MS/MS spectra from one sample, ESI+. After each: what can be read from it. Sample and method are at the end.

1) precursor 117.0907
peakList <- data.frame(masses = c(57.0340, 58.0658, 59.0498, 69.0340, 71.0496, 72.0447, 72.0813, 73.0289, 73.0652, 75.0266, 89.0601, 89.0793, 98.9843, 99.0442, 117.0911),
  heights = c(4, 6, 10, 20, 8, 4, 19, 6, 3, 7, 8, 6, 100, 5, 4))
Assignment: C6H13O2+; most likely C6H12O2 as [M+H]+. No structure assigned. Some main peaks are unassigned, so the spectrum may be mixed. Eluted at 2.2 min.

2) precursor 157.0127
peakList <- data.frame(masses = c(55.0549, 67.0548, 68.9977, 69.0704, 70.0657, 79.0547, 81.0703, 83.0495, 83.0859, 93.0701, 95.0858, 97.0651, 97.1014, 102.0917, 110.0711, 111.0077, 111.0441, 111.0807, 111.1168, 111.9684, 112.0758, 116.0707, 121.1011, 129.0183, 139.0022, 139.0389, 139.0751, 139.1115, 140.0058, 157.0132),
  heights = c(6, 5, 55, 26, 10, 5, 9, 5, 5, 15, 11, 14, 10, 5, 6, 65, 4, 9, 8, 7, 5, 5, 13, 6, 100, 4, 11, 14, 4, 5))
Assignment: Neutral losses: H2O to 139.0022, CH2O2 to 111.0077. Fragments with one fitting formula: 111.0077 C5H3O3+. Formula: undetermined. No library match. Eluted at 2.2 min.

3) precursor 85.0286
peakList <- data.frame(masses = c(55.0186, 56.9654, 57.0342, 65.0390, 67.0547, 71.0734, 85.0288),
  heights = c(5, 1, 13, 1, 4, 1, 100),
  annotation = c("C3H3O+", NA, "C3H5O+", NA, NA, NA, "precursor"))
Assignment: Tentative composition C4H5O2+. Possibly formed in the source. Eluted at 2.2 min.

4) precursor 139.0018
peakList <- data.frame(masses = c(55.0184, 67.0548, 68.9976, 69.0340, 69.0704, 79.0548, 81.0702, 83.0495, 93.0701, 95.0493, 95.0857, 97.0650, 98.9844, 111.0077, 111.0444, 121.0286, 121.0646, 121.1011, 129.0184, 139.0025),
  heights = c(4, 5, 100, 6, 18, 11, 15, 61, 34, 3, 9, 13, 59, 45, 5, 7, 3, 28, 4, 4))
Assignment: Ion formula C6H3O4+; adduct and structure open. A better scan would help confirm this. Some main peaks are unassigned, so the spectrum may be mixed. Eluted at 2.2 min.

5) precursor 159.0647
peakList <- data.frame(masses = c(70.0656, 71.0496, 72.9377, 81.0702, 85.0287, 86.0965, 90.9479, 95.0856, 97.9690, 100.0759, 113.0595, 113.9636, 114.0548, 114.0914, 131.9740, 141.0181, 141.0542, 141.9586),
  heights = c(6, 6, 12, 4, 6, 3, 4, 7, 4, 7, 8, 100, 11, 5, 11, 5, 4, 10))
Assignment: Tentative composition C7H11O4+. Possibly formed in the source. Some main peaks are unassigned, so the spectrum may be mixed. Eluted at 2.2 min.

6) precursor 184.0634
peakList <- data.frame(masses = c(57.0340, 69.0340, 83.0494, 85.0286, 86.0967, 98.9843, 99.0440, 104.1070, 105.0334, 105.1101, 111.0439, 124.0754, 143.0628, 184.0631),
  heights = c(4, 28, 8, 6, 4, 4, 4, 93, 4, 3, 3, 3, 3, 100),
  annotation = c(NA, "C4H5O+", "C5H7O+", "C4H5O2+", "C5H12N+", NA, NA, "C5H14NO+", NA, NA, NA, NA, NA, "precursor"))
Assignment: Tentatively choline sulfate, C[N+](C)(C)CCOS(=O)(=O)[O-] (C5H13NO4S, [M+H]+). Likely class: Organic sulfuric acids and derivatives. Eluted at 2.2 min.
Ranked candidates for C5H13NO4S [M+H]+: choline sulfate, C[N+](C)(C)CCOS(=O)(=O)[O-]: 0.70; something else: 0.30

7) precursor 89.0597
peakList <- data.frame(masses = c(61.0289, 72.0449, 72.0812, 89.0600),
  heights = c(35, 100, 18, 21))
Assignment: Ion formula C4H9O2+; adduct and structure open. A better scan would help confirm this. Some main peaks are unassigned, so the spectrum may be mixed. Eluted at 2.3 min.

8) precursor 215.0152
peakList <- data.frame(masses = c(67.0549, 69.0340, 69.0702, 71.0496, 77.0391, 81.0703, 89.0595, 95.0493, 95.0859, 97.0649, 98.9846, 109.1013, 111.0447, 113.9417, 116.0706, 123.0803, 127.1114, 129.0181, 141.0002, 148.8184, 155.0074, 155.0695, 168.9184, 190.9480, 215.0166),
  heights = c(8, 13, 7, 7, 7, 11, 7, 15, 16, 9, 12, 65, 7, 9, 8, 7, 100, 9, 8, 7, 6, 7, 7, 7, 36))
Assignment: Tentative composition C6H8NaO7+. This ion alone may not settle the call. Some main peaks are unassigned, so the spectrum may be mixed. Eluted at 2.3 min.

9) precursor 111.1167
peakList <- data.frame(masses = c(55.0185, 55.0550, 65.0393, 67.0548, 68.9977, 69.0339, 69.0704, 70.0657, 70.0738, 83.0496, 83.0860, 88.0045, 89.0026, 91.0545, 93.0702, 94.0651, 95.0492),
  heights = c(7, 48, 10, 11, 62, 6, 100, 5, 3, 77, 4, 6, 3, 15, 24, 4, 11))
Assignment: Ion formula C8H15+; adduct and structure open. Eluted at 2.3 min.

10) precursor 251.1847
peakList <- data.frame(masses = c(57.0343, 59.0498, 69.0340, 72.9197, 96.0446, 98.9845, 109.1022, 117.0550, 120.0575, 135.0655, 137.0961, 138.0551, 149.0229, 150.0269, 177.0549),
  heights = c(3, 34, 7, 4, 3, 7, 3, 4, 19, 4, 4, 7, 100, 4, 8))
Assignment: Fragments with one fitting formula: 59.0498 C3H7O+. Formula: undetermined. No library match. Eluted at 2.3 min.

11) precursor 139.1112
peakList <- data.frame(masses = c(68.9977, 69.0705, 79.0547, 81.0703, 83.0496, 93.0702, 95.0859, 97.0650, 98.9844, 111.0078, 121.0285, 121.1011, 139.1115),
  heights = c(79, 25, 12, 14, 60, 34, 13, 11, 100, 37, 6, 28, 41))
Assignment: C9H15O+; most likely C9H14O as [M+H]+. No structure assigned. Eluted at 2.3 min.

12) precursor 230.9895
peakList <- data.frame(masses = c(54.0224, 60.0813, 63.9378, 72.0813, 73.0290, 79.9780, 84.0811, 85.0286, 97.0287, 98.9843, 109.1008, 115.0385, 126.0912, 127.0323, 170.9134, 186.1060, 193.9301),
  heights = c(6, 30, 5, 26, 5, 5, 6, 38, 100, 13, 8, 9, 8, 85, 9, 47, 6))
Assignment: Tentative composition C6H8KO7+. This ion alone may not settle the call. Some main peaks are unassigned, so the spectrum may be mixed. Eluted at 2.3 min.

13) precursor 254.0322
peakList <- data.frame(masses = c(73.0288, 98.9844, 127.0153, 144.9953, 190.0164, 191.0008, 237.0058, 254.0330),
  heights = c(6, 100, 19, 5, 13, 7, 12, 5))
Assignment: Tentative composition C7H12NO7S+. A better scan would help confirm this. Some main peaks are unassigned, so the spectrum may be mixed. Eluted at 2.4 min.

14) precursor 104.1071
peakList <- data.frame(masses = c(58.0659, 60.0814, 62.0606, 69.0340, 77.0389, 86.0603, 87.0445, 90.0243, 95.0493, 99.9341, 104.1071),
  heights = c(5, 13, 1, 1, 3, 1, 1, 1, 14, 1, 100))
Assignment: Tentative composition C5H14NO+. Eluted at 2.4 min.

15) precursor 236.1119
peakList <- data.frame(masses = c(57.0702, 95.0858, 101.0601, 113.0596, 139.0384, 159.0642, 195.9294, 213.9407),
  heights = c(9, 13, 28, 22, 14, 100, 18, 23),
  annotation = c("C4H9+", "C7H11+", "C5H9O2+", "C6H9O2+", "C7H7O3+", "C7H11O4+", NA, NA))
Assignment: [M+NH4]+ of C9H14O6, probably triacetin, CC(=O)OCC(COC(C)=O)OC(C)=O. Eluted at 2.4 min.
Ranked candidates for C9H14O6 [M+NH4]+: triacetin, CC(=O)OCC(COC(C)=O)OC(C)=O: 0.79; something else: 0.21

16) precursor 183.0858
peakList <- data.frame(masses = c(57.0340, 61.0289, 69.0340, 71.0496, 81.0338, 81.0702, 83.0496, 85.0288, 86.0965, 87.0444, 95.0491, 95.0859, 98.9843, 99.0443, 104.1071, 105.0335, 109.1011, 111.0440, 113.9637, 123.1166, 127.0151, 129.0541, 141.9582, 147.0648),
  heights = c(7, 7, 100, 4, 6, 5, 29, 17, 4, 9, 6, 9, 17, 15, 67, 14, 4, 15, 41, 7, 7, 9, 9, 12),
  annotation = c("C3H5O+", "C2H5O2+", "C4H5O+", "C4H7O+", "C5H5O+", NA, "C5H7O+", "C4H5O2+", NA, "C4H7O2+", NA, NA, NA, "C5H7O2+", NA, NA, NA, "C6H7O2+", NA, NA, NA, "C6H9O3+", NA, "C6H11O4+"))
Assignment: [M+H]+ of C6H14O6; probably Mannitol, OCC(O)C(O)C(O)C(O)CO or a near isomer. Likely class: Organooxygen compounds. Eluted at 2.4 min.
Ranked candidates for C6H14O6 [M+H]+: Mannitol, OCC(O)C(O)C(O)C(O)CO: 0.86; something else: 0.14

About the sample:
Listed for the study as a whole: Bacteria, Fungi
Acquired on: Q Exactive Plus
Study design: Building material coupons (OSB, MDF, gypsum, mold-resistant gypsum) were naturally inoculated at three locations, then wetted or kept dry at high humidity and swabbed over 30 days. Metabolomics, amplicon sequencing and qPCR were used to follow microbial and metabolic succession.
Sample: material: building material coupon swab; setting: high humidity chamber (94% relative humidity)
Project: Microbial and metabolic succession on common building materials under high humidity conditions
